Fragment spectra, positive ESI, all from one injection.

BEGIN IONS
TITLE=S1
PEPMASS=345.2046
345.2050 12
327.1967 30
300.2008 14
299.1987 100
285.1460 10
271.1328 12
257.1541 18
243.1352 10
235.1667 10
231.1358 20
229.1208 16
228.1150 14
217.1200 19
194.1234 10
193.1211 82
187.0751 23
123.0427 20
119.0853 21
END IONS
Tentatively 11-Nor-9-carboxy-.DELTA.9-THC, CCCCCc1cc(O)c2c(c1)OC(C)(C)C1CCC(C(=O)O)=CC21 (C21H28O4, [M+H]+). Retention time: 6.6 min.
Assigned peaks: 119.0853 C9H11+ | 123.0427 C7H7O2+ | 187.0751 C12H11O2+ | 193.1211 C12H17O2+ | 228.1150 C15H16O2+• | 229.1208 C15H17O2+ | 257.1541 C17H21O2+ loss of C4H8O2 | 271.1328 C17H19O3+ loss of C4H10O | 299.1987 C20H27O2+ loss of CH2O2 | 345.2050 C21H29O4+ precursor
Candidates for C21H28O4 [M+H]+, with the chance of each: 11-Nor-9-carboxy-.DELTA.9-THC, CCCCCc1cc(O)c2c(c1)OC(C)(C)C1CCC(C(=O)O)=CC21 (61%) | C=C(C)C1CCC(C(=O)O)=CC1c1c(O)cc(CCCCC)cc1O (14%) | not listed (25%)

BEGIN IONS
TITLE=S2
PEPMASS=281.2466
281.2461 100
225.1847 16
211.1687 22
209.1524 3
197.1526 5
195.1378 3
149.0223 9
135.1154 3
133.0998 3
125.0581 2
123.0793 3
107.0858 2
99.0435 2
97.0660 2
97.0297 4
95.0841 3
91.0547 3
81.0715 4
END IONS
Ion C18H33O2+, likely [M+H]+ of C18H32O2; structure open. Retention time: 7.0 min.
Assigned peaks: 91.0547 C7H7+ | 99.0435 C5H7O2+ | 107.0858 C8H11+ | 123.0793 C8H11O+ | 195.1378 C12H19O2+ loss of C6H14 | 197.1526 C12H21O2+ loss of C6H12 | 209.1524 C13H21O2+ loss of C5H12 | 211.1687 C13H23O2+ loss of C5H10 | 225.1847 C14H25O2+ loss of C4H8 | 281.2461 C18H33O2+ precursor

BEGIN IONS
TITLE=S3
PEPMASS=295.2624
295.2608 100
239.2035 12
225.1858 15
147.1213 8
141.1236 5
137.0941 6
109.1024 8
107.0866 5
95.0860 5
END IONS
Tentative composition C19H35O2+. A better scan would help confirm this. Retention time: 7.3 min.

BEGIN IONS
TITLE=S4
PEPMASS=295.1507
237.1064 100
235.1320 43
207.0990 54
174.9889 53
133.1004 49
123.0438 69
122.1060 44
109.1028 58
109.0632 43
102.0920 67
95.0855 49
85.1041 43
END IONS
Tentative composition C14H24NaO5+. This spectrum alone may not be enough to confirm it. Retention time: 8.7 min.

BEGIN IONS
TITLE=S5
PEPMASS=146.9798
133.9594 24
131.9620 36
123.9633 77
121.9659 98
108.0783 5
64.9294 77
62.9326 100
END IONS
Reads as inorganic or metal-containing ion. Retention time: 12.1 min.

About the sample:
Sample origin: Homo sapiens
Mass spectrometer: maXis
Preparation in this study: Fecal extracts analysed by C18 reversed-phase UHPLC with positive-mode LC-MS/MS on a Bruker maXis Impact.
Run details: method: C18 RP-UHPLC, positive mode, Bruker maXis Impact; treatment: ketone supplementation with ketogenic diet; material: feces; time: post supplementation
Dataset: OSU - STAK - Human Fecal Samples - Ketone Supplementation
